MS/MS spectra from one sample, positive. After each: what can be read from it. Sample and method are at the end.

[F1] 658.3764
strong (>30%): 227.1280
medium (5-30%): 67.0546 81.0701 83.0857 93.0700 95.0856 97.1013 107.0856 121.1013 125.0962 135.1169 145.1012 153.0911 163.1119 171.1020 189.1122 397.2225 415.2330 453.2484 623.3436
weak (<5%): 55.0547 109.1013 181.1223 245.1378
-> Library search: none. Formula candidates: C33H56NO12+ (score 0.10, explains 100%). Small ions: 145.1012 C11H13+, 135.1169 C10H15+, 107.0856 C8H11+, 97.1013 C7H13+, 95.0856 C7H11+, 93.0700 C7H9+, 83.0857 C6H11+, 81.0701 C6H9+, 67.0546 C5H7+. RT = 5.0 min

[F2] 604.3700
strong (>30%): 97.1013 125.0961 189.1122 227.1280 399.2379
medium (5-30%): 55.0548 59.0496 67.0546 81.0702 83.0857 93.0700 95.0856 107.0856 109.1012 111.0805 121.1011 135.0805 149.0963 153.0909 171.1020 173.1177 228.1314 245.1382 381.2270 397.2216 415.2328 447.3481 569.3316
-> Tentative composition C30H54NO11+. RT = 5.0 min.
Peaks:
55.0548 C4H7+
59.0496 C3H7O+
67.0546 C5H7+
81.0702 C6H9+
83.0857 C6H11+
93.0700 C7H9+
95.0856 C7H11+
97.1013 C7H13+
107.0856 C8H11+
109.1012 C8H13+
111.0805 C7H11O+
135.0805 C9H11O+
149.0963 C10H13O+
153.0909 C9H13O2+
171.1020 C9H15O3+
173.1177 C9H17O3+
189.1122 C9H17O4+
227.1280 C12H19O4+
245.1382 C12H21O5+
381.2270 C21H33O6+
397.2216 C21H33O7+
399.2379 C21H35O7+
415.2328 C21H35O8+
447.3481 C28H47O4+
569.3316 C30H49O10+

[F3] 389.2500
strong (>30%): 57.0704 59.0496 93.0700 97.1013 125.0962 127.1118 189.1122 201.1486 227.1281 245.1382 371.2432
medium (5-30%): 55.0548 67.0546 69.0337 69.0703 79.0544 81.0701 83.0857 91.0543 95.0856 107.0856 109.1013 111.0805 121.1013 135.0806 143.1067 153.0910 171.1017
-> Tentative composition C20H37O7+. RT = 5.0 min.
Peaks:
55.0548 C4H7+
57.0704 C4H9+
59.0496 C3H7O+
67.0546 C5H7+
69.0337 C4H5O+
69.0703 C5H9+
79.0544 C6H7+
81.0701 C6H9+
83.0857 C6H11+
91.0543 C7H7+
93.0700 C7H9+
95.0856 C7H11+
97.1013 C7H13+
107.0856 C8H11+
109.1013 C8H13+
111.0805 C7H11O+
127.1118 C8H15O+
135.0806 C9H11O+
143.1067 C8H15O2+
153.0910 C9H13O2+
171.1017 C9H15O3+
189.1122 C9H17O4+
201.1486 C11H21O3+
227.1281 C12H19O4+
245.1382 C12H21O5+
371.2432 C20H35O6+

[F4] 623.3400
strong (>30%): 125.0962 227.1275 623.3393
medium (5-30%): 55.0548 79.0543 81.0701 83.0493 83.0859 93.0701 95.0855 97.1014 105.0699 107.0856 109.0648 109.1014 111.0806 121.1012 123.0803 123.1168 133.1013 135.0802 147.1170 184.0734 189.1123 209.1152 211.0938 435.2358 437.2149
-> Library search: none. Formula candidates: C31H52NaO11+ (score 0.11, explains 100%). Small ions: 147.1170 C11H15+, 123.1168 C9H15+, 109.1014 C8H13+, 107.0856 C8H11+, 105.0699 C8H9+, 97.1014 C7H13+, 95.0855 C7H11+, 93.0701 C7H9+, 83.0859 C6H11+, 81.0701 C6H9+, 79.0543 C6H7+, 55.0548 C4H7+. RT = 5.1 min

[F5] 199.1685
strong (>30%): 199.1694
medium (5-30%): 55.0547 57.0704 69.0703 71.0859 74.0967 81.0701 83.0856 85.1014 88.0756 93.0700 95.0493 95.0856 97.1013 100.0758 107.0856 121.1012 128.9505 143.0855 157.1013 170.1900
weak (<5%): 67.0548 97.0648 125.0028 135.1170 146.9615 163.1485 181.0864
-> Likely formula C12H22O2 ([M+H]+, ion C12H23O2+). RT = 5.1 min.
Peaks:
55.0547 C4H7+
57.0704 C4H9+
67.0548 C5H7+
69.0703 C5H9+
71.0859 C5H11+
81.0701 C6H9+
83.0856 C6H11+
85.1014 C6H13+
93.0700 C7H9+
95.0493 C6H7O+
95.0856 C7H11+
97.0648 C6H9O+
97.1013 C7H13+
107.0856 C8H11+
135.1170 C10H15+
163.1485 C12H19+
199.1694 precursor

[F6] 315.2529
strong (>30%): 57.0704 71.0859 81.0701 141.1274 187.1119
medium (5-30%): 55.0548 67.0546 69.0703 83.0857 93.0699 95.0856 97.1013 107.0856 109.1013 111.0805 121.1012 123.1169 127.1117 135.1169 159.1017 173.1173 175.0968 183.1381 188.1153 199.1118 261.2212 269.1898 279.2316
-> Likely formula C18H34O4 ([M+H]+, ion C18H35O4+). RT = 5.1 min.
Peaks:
55.0548 C4H7+
57.0704 C4H9+
67.0546 C5H7+
69.0703 C5H9+
71.0859 C5H11+
81.0701 C6H9+
83.0857 C6H11+
93.0699 C7H9+
95.0856 C7H11+
97.1013 C7H13+
107.0856 C8H11+
109.1013 C8H13+
111.0805 C7H11O+
123.1169 C9H15+
127.1117 C8H15O+
135.1169 C10H15+
141.1274 C9H17O+
159.1017 C8H15O3+
173.1173 C9H17O3+
175.0968 C8H15O4+
183.1381 C11H19O2+
261.2212 C18H29O+
279.2316 C18H31O2+

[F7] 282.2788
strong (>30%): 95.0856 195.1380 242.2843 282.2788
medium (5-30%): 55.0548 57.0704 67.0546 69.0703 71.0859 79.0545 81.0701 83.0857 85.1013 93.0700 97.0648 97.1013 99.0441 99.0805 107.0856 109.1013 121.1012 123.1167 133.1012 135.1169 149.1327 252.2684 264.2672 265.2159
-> Tentative composition C18H36NO+. RT = 5.1 min.
Peaks:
55.0548 C4H7+
57.0704 C4H9+
67.0546 C5H7+
69.0703 C5H9+
71.0859 C5H11+
79.0545 C6H7+
81.0701 C6H9+
83.0857 C6H11+
85.1013 C6H13+
93.0700 C7H9+
95.0856 C7H11+
97.0648 C6H9O+
97.1013 C7H13+
99.0805 C6H11O+
107.0856 C8H11+
109.1013 C8H13+
123.1167 C9H15+
135.1169 C10H15+
149.1327 C11H17+
252.2684 C17H34N+
264.2672 C18H34N+
282.2788 precursor

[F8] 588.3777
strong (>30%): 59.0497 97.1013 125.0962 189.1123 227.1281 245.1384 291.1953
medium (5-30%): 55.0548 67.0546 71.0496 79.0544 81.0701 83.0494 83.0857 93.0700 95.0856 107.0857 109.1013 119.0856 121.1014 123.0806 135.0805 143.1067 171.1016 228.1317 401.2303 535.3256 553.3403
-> Likely formula C30H50O10 ([M+NH4]+, ion C30H54NO10+). A better scan would help confirm this. RT = 5.1 min.
Peaks:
55.0548 C4H7+
59.0497 C3H7O+
67.0546 C5H7+
71.0496 C4H7O+
79.0544 C6H7+
81.0701 C6H9+
83.0494 C5H7O+
83.0857 C6H11+
93.0700 C7H9+
95.0856 C7H11+
97.1013 C7H13+
107.0857 C8H11+
109.1013 C8H13+
119.0856 C9H11+
135.0805 C9H11O+
143.1067 C8H15O2+
171.1016 C9H15O3+
189.1123 C9H17O4+
227.1281 C12H19O4+
245.1384 C12H21O5+
291.1953 C18H27O3+
535.3256 C30H47O8+
553.3403 C30H49O9+

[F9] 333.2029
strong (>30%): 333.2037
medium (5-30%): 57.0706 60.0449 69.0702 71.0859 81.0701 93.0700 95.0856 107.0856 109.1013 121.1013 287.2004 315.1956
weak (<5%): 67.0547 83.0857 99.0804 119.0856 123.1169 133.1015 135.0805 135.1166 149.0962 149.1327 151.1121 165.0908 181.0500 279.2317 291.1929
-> Likely formula C18H30O4 ([M+Na]+, ion C18H30NaO4+). A better scan would help confirm this. RT = 5.1 min.
Peaks:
57.0706 C4H9+
67.0547 C5H7+
69.0702 C5H9+
71.0859 C5H11+
81.0701 C6H9+
83.0857 C6H11+
93.0700 C7H9+
95.0856 C7H11+
99.0804 C6H11O+
107.0856 C8H11+
109.1013 C8H13+
119.0856 C9H11+
123.1169 C9H15+
135.0805 C9H11O+
135.1166 C10H15+
149.0962 C10H13O+
149.1327 C11H17+
151.1121 C10H15O+
165.0908 C10H13O2+
287.2004 C17H28NaO2+
291.1929 C16H28NaO3+
315.1956 C18H28NaO3+
333.2037 precursor

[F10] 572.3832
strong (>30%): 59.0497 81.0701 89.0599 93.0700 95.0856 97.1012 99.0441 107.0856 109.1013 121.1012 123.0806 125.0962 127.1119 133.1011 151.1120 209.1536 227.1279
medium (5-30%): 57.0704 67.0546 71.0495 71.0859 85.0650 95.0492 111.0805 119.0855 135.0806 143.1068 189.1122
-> Tentative composition C30H54NO9+. A better scan would help confirm this. RT = 5.1 min.
Peaks:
57.0704 C4H9+
59.0497 C3H7O+
67.0546 C5H7+
71.0495 C4H7O+
71.0859 C5H11+
81.0701 C6H9+
85.0650 C5H9O+
89.0599 C4H9O2+
93.0700 C7H9+
95.0492 C6H7O+
95.0856 C7H11+
97.1012 C7H13+
99.0441 C5H7O2+
107.0856 C8H11+
109.1013 C8H13+
111.0805 C7H11O+
119.0855 C9H11+
127.1119 C8H15O+
135.0806 C9H11O+
143.1068 C8H15O2+
151.1120 C10H15O+
189.1122 C9H17O4+
209.1536 C13H21O2+
227.1279 C12H19O4+

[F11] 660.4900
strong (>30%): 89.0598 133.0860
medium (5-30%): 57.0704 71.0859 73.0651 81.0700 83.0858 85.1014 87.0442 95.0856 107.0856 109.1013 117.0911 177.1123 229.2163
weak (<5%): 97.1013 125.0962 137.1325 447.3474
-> [M+NH4]+ of C32H66O12; a weak lead is CCCCCCCCCCOCCOCCOCCOCCOCCOCCOCCOCCOCCOCCOCCO or something close to it. Class: Organooxygen compounds. RT = 5.2 min.
Peaks:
57.0704 C4H9+
71.0859 C5H11+
73.0651 C4H9O+
81.0700 C6H9+
83.0858 C6H11+
85.1014 C6H13+
87.0442 C4H7O2+
89.0598 C4H9O2+
95.0856 C7H11+
97.1013 C7H13+
107.0856 C8H11+
109.1013 C8H13+
117.0911 C6H13O2+
137.1325 C10H17+
177.1123 C8H17O4+
229.2163 C14H29O2+
Ranked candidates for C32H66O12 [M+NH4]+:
CCCCCCCCCCOCCOCCOCCOCCOCCOCCOCCOCCOCCOCCOCCO: 59%
other: 41%

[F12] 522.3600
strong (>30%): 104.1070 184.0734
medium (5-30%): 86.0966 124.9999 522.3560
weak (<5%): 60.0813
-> Tentative composition C26H53NO7P+. A better scan would help confirm this. RT = 5.2 min.
Peaks:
60.0813 C3H10N+
86.0966 C5H12N+
104.1070 C5H14NO+
124.9999 C2H6O4P+
184.0734 C5H15NO4P+
522.3560 precursor

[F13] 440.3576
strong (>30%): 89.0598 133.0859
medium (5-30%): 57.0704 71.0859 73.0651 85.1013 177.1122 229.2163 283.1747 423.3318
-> [M+NH4]+ of C22H46O7; a weak lead is CCCCCCCCCCOCCOCCOCCOCCOCCOCCO or something close to it. Class: Organooxygen compounds. RT = 5.2 min.
Peaks:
57.0704 C4H9+
71.0859 C5H11+
73.0651 C4H9O+
85.1013 C6H13+
89.0598 C4H9O2+
177.1122 C8H17O4+
229.2163 C14H29O2+
283.1747 C12H27O7+
423.3318 C22H47O7+
Ranked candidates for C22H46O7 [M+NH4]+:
CCCCCCCCCCOCCOCCOCCOCCOCCOCCO: 64%
CC(C)CCCCCCCOCCOCCOCCOCCOCCOCCO: 6%
other: 30%

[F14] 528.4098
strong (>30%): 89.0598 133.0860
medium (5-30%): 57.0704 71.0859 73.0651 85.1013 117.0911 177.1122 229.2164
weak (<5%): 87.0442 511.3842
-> [M+NH4]+ of C26H54O9; probably CCCCCCCCCCOCCOCCOCCOCCOCCOCCOCCOCCO or a near isomer. RT = 5.2 min.
Peaks:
57.0704 C4H9+
71.0859 C5H11+
73.0651 C4H9O+
85.1013 C6H13+
87.0442 C4H7O2+
89.0598 C4H9O2+
117.0911 C6H13O2+
177.1122 C8H17O4+
229.2164 C14H29O2+
511.3842 C26H55O9+
Ranked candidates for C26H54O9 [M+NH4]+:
CCCCCCCCCCOCCOCCOCCOCCOCCOCCOCCOCCO: 71%
other: 29%

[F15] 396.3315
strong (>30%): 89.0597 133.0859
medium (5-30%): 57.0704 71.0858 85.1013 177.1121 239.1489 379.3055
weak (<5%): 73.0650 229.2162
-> [M+NH4]+ of C20H42O6; a weak lead is 2-[2-[2-[2-(2-decoxyethoxy)ethoxy]ethoxy]ethoxy]ethanol, CCCCCCCCCCOCCOCCOCCOCCOCCO or something close to it. Class: Organooxygen compounds. RT = 5.2 min.
Peaks:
57.0704 C4H9+
71.0858 C5H11+
73.0650 C4H9O+
85.1013 C6H13+
89.0597 C4H9O2+
177.1121 C8H17O4+
239.1489 C10H23O6+
379.3055 C20H43O6+
Ranked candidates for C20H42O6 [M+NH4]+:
2-[2-[2-[2-(2-decoxyethoxy)ethoxy]ethoxy]ethoxy]ethanol, CCCCCCCCCCOCCOCCOCCOCCOCCO: 53%
CCCCC(C)CCCCOCCOCCOCCOCCOCCO: 6%
CCCCCCC(C)CCOCCOCCOCCOCCOCCO: 5%
CC(C)CCCCCCCOCCOCCOCCOCCOCCO: 4%
CCCCCC(C)CCCOCCOCCOCCOCCOCCO: 4%
other: 28%

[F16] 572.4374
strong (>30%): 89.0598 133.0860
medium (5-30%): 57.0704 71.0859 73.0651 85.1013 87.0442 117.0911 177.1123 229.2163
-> [M+NH4]+ of C28H58O10; a weak lead is CCCCCCCCCCOCCOCCOCCOCCOCCOCCOCCOCCOCCO or something close to it. RT = 5.2 min.
Peaks:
57.0704 C4H9+
71.0859 C5H11+
73.0651 C4H9O+
85.1013 C6H13+
87.0442 C4H7O2+
89.0598 C4H9O2+
117.0911 C6H13O2+
177.1123 C8H17O4+
229.2163 C14H29O2+
Ranked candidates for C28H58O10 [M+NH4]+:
CCCCCCCCCCOCCOCCOCCOCCOCCOCCOCCOCCOCCO: 54%
CC(C)CCCCCCCOCCOCCOCCOCCOCCOCCOCCOCCOCCO: 4%
other: 42%

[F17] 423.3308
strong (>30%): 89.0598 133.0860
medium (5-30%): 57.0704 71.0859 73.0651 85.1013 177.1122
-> [M+H]+ of C22H46O7; a weak lead is CCCCCCCCCCOCCOCCOCCOCCOCCOCCO or something close to it. RT = 5.2 min.
Peaks:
57.0704 C4H9+
71.0859 C5H11+
73.0651 C4H9O+
85.1013 C6H13+
89.0598 C4H9O2+
177.1122 C8H17O4+
Ranked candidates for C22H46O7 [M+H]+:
CCCCCCCCCCOCCOCCOCCOCCOCCOCCO: 60%
other: 40%

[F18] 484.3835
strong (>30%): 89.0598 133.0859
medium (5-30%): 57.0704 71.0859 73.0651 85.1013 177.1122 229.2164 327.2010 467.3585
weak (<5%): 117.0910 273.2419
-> [M+NH4]+ of C24H50O8; a weak lead is CCCCCCCCCCOCCOCCOCCOCCOCCOCCOCCO or something close to it. RT = 5.2 min.
Peaks:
57.0704 C4H9+
71.0859 C5H11+
73.0651 C4H9O+
85.1013 C6H13+
89.0598 C4H9O2+
117.0910 C6H13O2+
177.1122 C8H17O4+
229.2164 C14H29O2+
327.2010 C14H31O8+
467.3585 C24H51O8+
Ranked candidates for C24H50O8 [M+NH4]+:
CCCCCCCCCCOCCOCCOCCOCCOCCOCCOCCO: 68%
other: 32%

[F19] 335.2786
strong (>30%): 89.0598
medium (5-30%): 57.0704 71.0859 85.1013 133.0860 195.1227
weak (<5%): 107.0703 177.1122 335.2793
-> [M+H]+ of C18H38O5; a weak lead is 2-[2-[2-(2-decoxyethoxy)ethoxy]ethoxy]ethanol, CCCCCCCCCCOCCOCCOCCOCCO or something close to it. RT = 5.2 min.
Peaks:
57.0704 C4H9+
71.0859 C5H11+
85.1013 C6H13+
107.0703 C4H11O3+
195.1227 C8H19O5+
335.2793 precursor
Ranked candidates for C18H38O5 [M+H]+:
2-[2-[2-(2-decoxyethoxy)ethoxy]ethoxy]ethanol, CCCCCCCCCCOCCOCCOCCOCCO: 70%
other: 30%

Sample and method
Source: Homo sapiens
Mass spectrometer: Q Exactive
Clinical group: healthy
Extract: ethanol-water (9:1)
Material: nasal cavity
Method: C18 positive ESI, Q Exactive
Dataset: Amerindians UrbanizationGradient
Keywords: feces, urine, skin, urban
